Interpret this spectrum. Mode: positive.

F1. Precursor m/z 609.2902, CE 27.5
59.050 [11] <C3H7O+>
85.029 [18] <C4H5O2+>
93.070 [33] <C7H9+>
95.087 [14] <C7H11+>
107.086 [28] <C8H11+>
121.101 [100] <C9H13+>
125.097 [12] <C8H13O+>
127.040 [19] <C6H7O3+>
135.117 [15] <C10H15+>
145.101 [12] <C11H13+>
163.111 [27] <C11H15O+>
181.122 [63] <C11H17O2+>
420.101 [14]
582.116 [15]
609.287 [18] <precursor>
ID: Best ion formula, uncertain: C31H45O12+.

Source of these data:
Species named by the depositors: Physcomitrium patens
MS platform: Q Exactive
Study: Reference metabolome of Physcomitrium patens, several tissues, redundant spectra removed
